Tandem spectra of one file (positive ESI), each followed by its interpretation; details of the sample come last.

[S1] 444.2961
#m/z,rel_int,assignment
67.0547,0.08,C5H7+
69.0703,0.06,C5H9+
81.0702,0.13,C6H9+
83.0858,0.04,C6H11+
84.0446,0.35,C4H6NO+
86.0966,0.04,C5H12N+
93.0700,0.05,C7H9+
95.0856,0.10,C7H11+
97.1013,0.04,C7H13+
102.0551,0.18,C4H8NO2+
107.0857,0.05,C8H11+
109.1014,0.11,C8H13+
118.0864,0.05,C5H12NO2+
121.1014,0.04,
125.0963,0.04,
130.0501,1.00,C5H8NO3+
131.0534,0.05,
148.0607,0.70,C5H10NO4+
151.0756,0.03,
155.1069,0.06,C9H15O2+
173.1175,0.05,C9H17O3+
187.1332,0.04,
193.1225,0.08,C12H17O2+
204.1055,0.05,
216.1055,0.08,
279.2323,0.08,C18H31O2+
291.1957,0.04,
307.2272,0.11,C19H31O3+
ID: Tentatively 2-(17-carboxyheptadecanoylamino)pentanedioic acid, O=C(O)CCCCCCCCCCCCCCCCC(=O)NC(CCC(=O)O)C(=O)O or a related isomer (C23H41NO7, [M+H]+). Confidence 0.52. Eluted at 3.9 min.
Structure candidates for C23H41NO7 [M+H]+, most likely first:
2-(17-carboxyheptadecanoylamino)pentanedioic acid, O=C(O)CCCCCCCCCCCCCCCCC(=O)NC(CCC(=O)O)C(=O)O: 0.17
O=C(O)CCC(NC(=O)CCCCCCCC1OC1CCCCCCCCO)C(=O)O (in silico): 0.05
CCCCCCC(O)CC1OC1CCCCCCCC(=O)NC(CCC(=O)O)C(=O)O (in silico): 0.04
other: 0.74

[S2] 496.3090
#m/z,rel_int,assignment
81.0701,0.04,
90.0373,0.06,C3H8NS+
95.0856,0.03,
98.0602,0.11,C5H8NO+
104.1071,0.08,C5H14NO+
108.0479,1.00,C3H10NOS+
130.0654,0.27,C9H8N+
131.0687,0.09,
184.0736,0.06,
209.1327,0.04,C16H17+
227.1434,0.04,C16H19O+
243.1382,0.06,C16H19O2+
277.2165,0.04,
293.2115,0.05,C18H29O3+
307.2423,0.06,
317.2267,0.07,C24H29+
335.2374,0.12,C24H31O+
336.2412,0.04,
353.2480,0.10,C24H33O2+
378.2797,0.08,C26H36NO+
396.2902,0.10,C26H38NO2+
414.3007,0.26,C26H40NO3+
415.3041,0.08,
432.3113,0.16,C26H42NO4+
433.3147,0.04,
460.2883,0.04,C27H42NO3S+
478.2991,0.10,C27H44NO4S+
496.3099,0.06,C27H46NO5S+ precursor
ID: Tentatively CC(CCC(=O)NCCS(C)=O)C1CCC2C3C(=O)CC4CC(O)CCC4(C)C3CC(O)C12C (C27H45NO5S, [M+H]+). Confidence 0.68. Eluted at 3.4 min.
Structure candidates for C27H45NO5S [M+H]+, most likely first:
CC(CCC(=O)NCCS(C)=O)C1CCC2C3C(=O)CC4CC(O)CCC4(C)C3CC(O)C12C: 0.68
other: 0.32

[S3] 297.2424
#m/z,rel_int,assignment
55.0548,0.21,C4H7+
67.0547,0.73,C5H7+
69.0703,0.47,C5H9+
71.0859,0.20,C5H11+
79.0545,0.27,C6H7+
81.0701,0.98,C6H9+
83.0858,0.31,C6H11+
93.0701,0.35,C7H9+
95.0856,1.00,C7H11+
97.1014,0.26,C7H13+
107.0857,0.34,C8H11+
109.1014,0.77,C8H13+
111.0806,0.19,C7H11O+
119.0857,0.32,C9H11+
121.1014,0.43,
123.1171,0.30,C9H15+
133.1014,0.28,C10H13+
135.1170,0.26,C10H15+
139.1119,0.25,C9H15O+
145.1017,0.18,C11H13+
147.1170,0.18,C11H15+
149.1327,0.24,C11H17+
155.1068,0.28,C9H15O2+
161.1326,0.21,C12H17+
173.1176,0.28,C9H17O3+
237.0914,0.21,
261.2222,0.18,C18H29O+
279.2334,0.46,
ID: A weak lead: FA 18:1;O2, C18H34O4, [M+H-H2O]+. Confidence 0.54. Eluted at 4.2 min.

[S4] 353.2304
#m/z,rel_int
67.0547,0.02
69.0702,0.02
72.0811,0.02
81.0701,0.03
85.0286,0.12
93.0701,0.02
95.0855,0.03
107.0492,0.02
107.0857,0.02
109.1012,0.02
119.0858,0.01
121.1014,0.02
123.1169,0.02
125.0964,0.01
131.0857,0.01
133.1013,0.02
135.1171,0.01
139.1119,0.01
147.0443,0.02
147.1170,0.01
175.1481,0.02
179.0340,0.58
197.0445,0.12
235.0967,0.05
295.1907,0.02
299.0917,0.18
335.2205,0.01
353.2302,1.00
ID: Ion formula probably C18H34NaO5+. Eluted at 4.0 min.

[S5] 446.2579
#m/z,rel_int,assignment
57.0704,0.23,C4H9+
67.0547,0.30,C5H7+
70.0655,0.25,C4H8N+
79.0545,0.20,C6H7+
81.0702,0.36,C6H9+
85.0286,0.46,C4H5O2+
93.0700,0.27,C7H9+
95.0856,0.36,C7H11+
97.0649,0.29,C6H9O+
109.1013,0.53,C8H13+
116.0708,1.00,C5H10NO2+
120.0658,0.28,C4H10NO3+
120.0809,0.96,C8H10N+
121.1014,0.25,
125.0962,0.21,C8H13O+
133.1014,0.21,C10H13+
139.1119,0.31,C9H15O+
151.1120,0.27,C10H15O+
155.1069,0.68,C9H15O2+
173.1174,0.40,C9H17O3+
177.1274,0.20,C12H17O+
187.1331,0.33,C10H19O3+
193.1225,0.31,C12H17O2+
204.1056,0.27,C9H18NO2S+
225.1487,0.28,C13H21O3+
275.2008,0.25,C18H27O2+
293.2113,0.24,C18H29O3+
307.2271,0.70,C19H31O3+
ID: Ion formula probably C22H40NO6S+. Confidence 0.53. Eluted at 3.7 min.

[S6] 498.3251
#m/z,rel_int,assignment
90.0373,0.04,C3H8NS+
98.0602,0.19,C5H8NO+
100.0758,0.04,C5H10NO+
108.0479,1.00,C3H10NOS+
109.0513,0.03,
126.0915,0.06,C7H12NO+
159.1170,0.03,
199.1483,0.04,
209.1327,0.08,C16H17+
211.1483,0.04,
213.1639,0.05,C16H21+
223.1483,0.03,
225.1640,0.03,
227.1433,0.05,C16H19O+
227.1796,0.04,
255.1746,0.03,
295.2060,0.04,
295.2423,0.05,
319.2424,0.17,C24H31+
320.2456,0.05,
337.2530,0.31,C24H33O+
338.2563,0.08,
380.2952,0.35,C26H38NO+
381.2985,0.10,
398.3059,0.09,C26H40NO2+
444.2935,0.17,C27H42NO2S+
445.2966,0.05,
462.3040,0.05,C27H44NO3S+
ID: Tentatively CC(CCC(=O)NCCS(C)=O)C1CCC2C3C(O)CC4CC(O)CCC4(C)C3CC(O)C12C (C27H47NO5S, [M+H]+). Likely class: Steroids and steroid derivatives. Confidence 0.56. Eluted at 3.6 min.
Structure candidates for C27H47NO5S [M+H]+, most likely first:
CC(CCC(=O)NCCS(C)=O)C1CCC2C3C(O)CC4CC(O)CCC4(C)C3CC(O)C12C: 0.56
other: 0.44

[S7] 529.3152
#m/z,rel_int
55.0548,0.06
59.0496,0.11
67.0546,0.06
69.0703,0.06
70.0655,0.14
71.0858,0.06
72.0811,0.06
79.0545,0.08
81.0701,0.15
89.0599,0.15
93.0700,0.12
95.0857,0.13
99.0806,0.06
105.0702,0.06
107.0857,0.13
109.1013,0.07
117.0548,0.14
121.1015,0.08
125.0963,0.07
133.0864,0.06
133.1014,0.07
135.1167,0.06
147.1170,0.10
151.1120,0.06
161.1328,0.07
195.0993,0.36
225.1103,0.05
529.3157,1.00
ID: Low-mass fragments fit 161.1328 C12H17+, 151.1120 C10H15O+, 147.1170 C11H15+, 135.1167 C10H15+, 133.1014 C10H13+, 133.0864 C6H13O3+, 125.0963 C8H13O+, 117.0548 C5H9O3+, 109.1013 C8H13+, 107.0857 C8H11+, 105.0702 C8H9+, 99.0806 C6H11O+, 95.0857 C7H11+, 93.0700 C7H9+, 89.0599 C4H9O2+, 81.0701 C6H9+, 79.0545 C6H7+, 72.0811 C4H10N+, 71.0858 C5H11+, 70.0655 C4H8N+, 69.0703 C5H9+, 67.0546 C5H7+, 59.0496 C3H7O+, 55.0548 C4H7+. Eluted at 4.4 min.

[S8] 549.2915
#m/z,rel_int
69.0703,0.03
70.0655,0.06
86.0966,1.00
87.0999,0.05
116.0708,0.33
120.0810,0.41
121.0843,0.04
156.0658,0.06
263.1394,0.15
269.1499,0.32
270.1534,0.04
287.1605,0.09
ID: Low-mass fragments fit 156.0658 C7H10NO3+, 120.0810 C8H10N+, 116.0708 C5H10NO2+, 86.0966 C5H12N+, 70.0655 C4H8N+. Eluted at 3.2 min.

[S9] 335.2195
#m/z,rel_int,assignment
55.0548,0.01,C4H7+
67.0546,0.01,C5H7+
69.0703,0.01,C5H9+
81.0702,0.01,C6H9+
83.0857,0.01,C6H11+
93.0700,0.01,C7H9+
95.0856,0.01,C7H11+
97.1014,0.01,C7H13+
107.0858,0.01,C8H11+
108.0478,0.01,
109.1013,0.01,C8H13+
121.1013,0.01,
123.0807,0.02,C8H11O+
179.1431,0.01,C12H19O+
187.1517,0.01,
195.0994,0.01,C9H16NaO3+
221.1156,0.01,C11H18NaO3+
272.2046,0.02,
279.1961,0.01,C17H27O3+
317.2095,0.01,C18H30NaO3+
335.2196,1.00,C18H32NaO4+ precursor
ID: Ion C18H32NaO4+, likely [M+Na]+ of C18H32O4; structure open. A better scan would help confirm this. Confidence 0.83. Eluted at 4.7 min.

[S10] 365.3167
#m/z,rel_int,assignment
55.0548,0.05,C4H7+
67.0546,0.15,C5H7+
69.0703,0.06,C5H9+
70.0655,0.07,C4H8N+
72.0811,0.95,C4H10N+
79.0545,0.07,C6H7+
81.0701,0.18,C6H9+
85.0286,0.09,C4H5O2+
89.1075,0.10,C4H13N2+
91.0544,0.05,C7H7+
93.0700,0.09,C7H9+
95.0856,0.19,C7H11+
107.0857,0.09,C8H11+
109.1013,0.16,C8H13+
119.0857,0.08,C9H11+
121.1013,0.09,
133.1014,0.08,C10H13+
135.1169,0.07,C10H15+
147.1171,0.05,C11H15+
149.1327,0.05,C11H17+
155.1069,0.06,C9H15O2+
156.1102,0.05,
201.1642,0.05,
332.2951,0.19,
348.2901,0.41,C22H38NO2+
349.2937,0.11,
349.3217,0.29,
365.3167,1.00,C22H41N2O2+ precursor
ID: A weak lead: FA 18:3;O amide of putrescine, C22H40N2O2, [M+H]+. Confidence 0.81. Eluted at 4.3 min.

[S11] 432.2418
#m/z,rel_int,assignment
67.0547,0.25,C5H7+
69.0703,0.41,C5H9+
81.0701,0.33,C6H9+
83.0858,0.25,C6H11+
93.0700,0.22,C7H9+
95.0493,0.19,C6H7O+
95.0856,0.34,C7H11+
107.0857,0.25,C8H11+
109.1014,0.35,C8H13+
119.0858,0.20,C9H11+
121.1014,0.22,
133.1014,0.17,C10H13+
135.1170,0.20,C10H15+
139.1120,0.36,C9H15O+
146.0273,0.35,C5H8NO2S+
147.1171,0.19,C11H15+
155.1069,0.17,C9H15O2+
163.1121,0.17,C11H15O+
173.1175,0.17,C9H17O3+
193.1224,0.18,C12H17O2+
211.1331,0.24,C12H19O3+
240.1056,0.21,C12H18NO2S+
275.2011,0.22,C18H27O2+
276.1269,0.16,C12H22NO4S+
293.2115,1.00,C18H29O3+
294.2149,0.17,
414.2314,0.19,C21H36NO5S+
432.2422,0.21,C21H38NO6S+ precursor
ID: Ion formula probably C21H38NO6S+. A better scan would help confirm this. Confidence 0.72. Eluted at 3.5 min.

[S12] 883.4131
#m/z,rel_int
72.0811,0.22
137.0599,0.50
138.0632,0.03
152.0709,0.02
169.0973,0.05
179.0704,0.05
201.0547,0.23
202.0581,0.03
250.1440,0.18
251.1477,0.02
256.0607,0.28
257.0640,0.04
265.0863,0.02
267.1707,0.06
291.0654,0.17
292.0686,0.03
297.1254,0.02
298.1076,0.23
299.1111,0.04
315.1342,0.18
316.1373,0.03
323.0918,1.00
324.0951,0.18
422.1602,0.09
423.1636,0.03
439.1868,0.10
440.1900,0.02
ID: Low-mass fragments fit 169.0973 C8H13N2O2+, 137.0599 C8H9O2+, 72.0811 C4H10N+. Eluted at 3.4 min.

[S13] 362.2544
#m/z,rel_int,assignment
67.0546,0.37,C5H7+
69.0703,0.28,C5H9+
79.0545,0.34,C6H7+
81.0701,1.00,C6H9+
91.0543,0.29,C7H7+
93.0700,0.59,C7H9+
95.0856,0.61,C7H11+
97.0649,0.48,C6H9O+
105.0700,0.28,C8H9+
107.0856,0.50,C8H11+
109.0650,0.48,C7H9O+
109.1014,0.44,C8H13+
119.0857,0.42,C9H11+
121.1013,0.43,
123.0805,0.28,C8H11O+
123.1170,0.25,C9H15+
131.0857,0.32,C10H11+
133.1014,0.45,C10H13+
135.1170,0.88,C10H15+
137.0963,0.32,C9H13O+
145.1014,0.32,C11H13+
147.1170,0.33,C11H15+
149.0963,0.25,C10H13O+
149.1327,0.29,C11H17+
195.1381,0.60,C12H19O2+
273.1851,0.41,C18H25O2+
291.1958,0.91,C18H27O3+
309.2065,0.44,C18H29O4+
ID: Tentatively delta14-9-PhytoF, CCC(O)C=CC(O)C1CC(O)C(CCCCCCCC(=O)O)O1 or a related isomer (C18H32O6, [M+NH4]+). Confidence 0.51. Eluted at 3.2 min.
Structure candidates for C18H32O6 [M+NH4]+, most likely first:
delta10-13-PhytoF, CCC1OC(C(O)C=CC(O)CCCCCCCC(=O)O)CC1O: 0.05
delta14-9-PhytoF, CCC(O)C=CC(O)C1CC(O)C(CCCCCCCC(=O)O)O1: 0.04
FA 18:2+4O, CCC(O)C1CC(O)C(C=CC(O)CCCCCCCC(=O)O)O1: 0.04
delta14-10-PhytoF, CCC(O)C=CC1OC(C(O)CCCCCCCC(=O)O)CC1O: 0.04
other: 0.83

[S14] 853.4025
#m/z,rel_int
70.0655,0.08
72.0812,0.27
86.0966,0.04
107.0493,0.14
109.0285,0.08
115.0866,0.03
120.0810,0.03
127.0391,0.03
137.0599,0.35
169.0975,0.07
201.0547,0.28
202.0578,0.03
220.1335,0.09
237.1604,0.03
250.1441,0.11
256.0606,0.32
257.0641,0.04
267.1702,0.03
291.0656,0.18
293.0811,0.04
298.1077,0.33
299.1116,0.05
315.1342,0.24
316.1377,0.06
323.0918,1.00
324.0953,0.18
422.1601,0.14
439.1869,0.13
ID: Low-mass fragments fit 169.0975 C8H13N2O2+, 137.0599 C8H9O2+, 109.0285 C6H5O2+, 107.0493 C7H7O+, 72.0812 C4H10N+, 70.0655 C4H8N+. Eluted at 3.3 min.

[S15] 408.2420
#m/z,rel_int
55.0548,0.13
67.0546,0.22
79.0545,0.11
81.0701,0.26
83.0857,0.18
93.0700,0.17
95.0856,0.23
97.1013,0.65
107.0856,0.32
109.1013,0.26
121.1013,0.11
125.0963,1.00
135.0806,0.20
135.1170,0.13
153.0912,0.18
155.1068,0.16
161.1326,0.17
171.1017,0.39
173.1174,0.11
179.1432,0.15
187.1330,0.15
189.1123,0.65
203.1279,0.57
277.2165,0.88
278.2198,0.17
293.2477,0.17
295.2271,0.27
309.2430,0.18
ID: Low-mass fragments fit 173.1174 C9H17O3+, 171.1017 C9H15O3+, 161.1326 C12H17+, 155.1068 C9H15O2+, 153.0912 C9H13O2+, 135.1170 C10H15+, 135.0806 C9H11O+, 125.0963 C8H13O+, 109.1013 C8H13+, 107.0856 C8H11+, 97.1013 C7H13+, 95.0856 C7H11+, 93.0700 C7H9+, 83.0857 C6H11+, 81.0701 C6H9+, 79.0545 C6H7+, 67.0546 C5H7+, 55.0548 C4H7+. Tentative formulas, best first: C19H38NO6S+ (93% of fragment height). Eluted at 4.0 min.

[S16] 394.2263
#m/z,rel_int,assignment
67.0547,0.32,C5H7+
71.0859,0.82,C5H11+
72.0811,0.27,
81.0701,0.48,C6H9+
83.0857,0.21,C6H11+
93.0700,0.31,C7H9+
95.0856,0.55,C7H11+
99.0805,0.76,C6H11O+
105.0700,0.21,C8H9+
107.0856,0.23,C8H11+
109.1013,0.34,C8H13+
119.0857,0.29,C9H11+
121.1013,0.22,
133.1013,0.28,C10H13+
139.1119,0.39,C9H15O+
151.1120,0.54,C10H15O+
155.1069,0.29,C9H15O2+
161.1327,0.65,C12H17+
163.1119,0.29,C11H15O+
173.1174,0.29,C9H17O3+
179.1432,0.67,C12H19O+
277.2165,1.00,
278.2199,0.22,
295.2272,0.40,C18H31O3+
321.2216,0.35,
339.2322,0.55,
375.2531,0.60,
376.2567,0.26,
ID: Composition C18H36NO6S+; not identified further. A better scan would help confirm this. Confidence 0.95. Eluted at 3.6 min.

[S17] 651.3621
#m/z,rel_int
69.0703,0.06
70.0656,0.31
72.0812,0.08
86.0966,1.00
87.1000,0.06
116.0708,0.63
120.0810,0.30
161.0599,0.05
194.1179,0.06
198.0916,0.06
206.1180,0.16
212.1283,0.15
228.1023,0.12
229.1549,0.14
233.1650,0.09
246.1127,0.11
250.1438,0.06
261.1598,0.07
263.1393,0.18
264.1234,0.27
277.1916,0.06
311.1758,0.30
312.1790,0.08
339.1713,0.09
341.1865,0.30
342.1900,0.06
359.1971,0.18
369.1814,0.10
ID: Low-mass fragments fit 120.0810 C8H10N+, 116.0708 C5H10NO2+, 86.0966 C5H12N+, 72.0812 C4H10N+, 70.0656 C4H8N+, 69.0703 C5H9+. Tentative formulas, best first: C35H52N2NaO8+ (100% of fragment height). Eluted at 3.2 min.

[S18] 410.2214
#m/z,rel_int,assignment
67.0547,0.31,C5H7+
71.0859,0.23,C5H11+
79.0545,0.17,C6H7+
81.0701,0.47,C6H9+
83.0858,0.17,C6H11+
93.0700,0.24,C7H9+
95.0857,0.36,C7H11+
97.1014,0.15,C7H13+
99.0805,0.17,C6H11O+
107.0857,0.24,C8H11+
109.1013,0.26,C8H13+
119.0857,0.19,C9H11+
121.1014,0.25,
125.0962,0.18,C8H13O+
133.1013,0.33,C10H13+
135.1170,0.23,C10H15+
137.0963,0.16,C9H13O+
147.1171,0.17,C11H15+
149.1327,0.20,C11H17+
151.1120,0.25,C10H15O+
159.1170,0.16,C12H15+
161.1327,0.19,C12H17+
275.2010,0.30,
277.2166,1.00,
278.2199,0.17,
279.2324,0.17,
293.2114,0.54,
295.2274,0.18,
ID: Ion formula probably C18H36NO7S+. A better scan would help confirm this. Confidence 0.84. Eluted at 3.4 min.

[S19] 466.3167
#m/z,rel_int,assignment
69.0703,0.37,C5H9+
76.0396,0.41,C2H6NO2+
81.0701,1.00,C6H9+
84.0810,0.86,C5H10N+
85.0286,0.46,C4H5O2+
93.0700,0.48,C7H9+
95.0857,0.93,C7H11+
99.0806,0.91,C6H11O+
105.0700,0.45,C8H9+
107.0857,0.53,C8H11+
109.1013,0.64,C8H13+
110.0715,0.44,
119.0858,0.49,C9H11+
121.1012,0.57,
125.0961,0.37,C8H13O+
133.1013,0.42,C10H13+
145.1014,0.41,C11H13+
147.1170,0.39,C11H15+
159.1171,0.45,C12H15+
161.1329,0.39,C12H17+
209.1325,0.40,C16H17+
220.1702,0.37,C14H22NO+
253.1955,0.43,C19H25+
271.2061,0.42,C19H27O+
283.2018,0.68,
337.2536,0.63,C24H33O+
395.2948,0.43,
412.2847,0.63,C26H38NO3+
ID: Likely glycocholic acid, CC(CCC(=O)NCC(=O)O)C1CCC2C3C(O)CC4CC(O)CCC4(C)C3CC(O)C12C or a close isomer (C26H43NO6, [M+H]+). Confidence 0.83. Eluted at 3.8 min.
Structure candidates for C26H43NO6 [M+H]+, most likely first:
CC(CCC(=O)NCC(=O)O)C1CCC2C3(O)CCC4CC(O)CCC4(C)C3CC(O)C12C: 0.09
glycohyocholic acid, CC(CCC(=O)NCC(=O)O)C1CCC2C3C(O)C(O)C4CC(O)CCC4(C)C3CCC12C: 0.08
glycocholic acid, CC(CCC(=O)NCC(=O)O)C1CCC2C3C(O)CC4CC(O)CCC4(C)C3CC(O)C12C: 0.06
other: 0.77

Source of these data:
Species: Mus musculus
Instrument: Q Exactive
Material: feces
Method: C18 positive mode DDA Q Exactive
Study: Maternal Infant Mouse Antibiotics
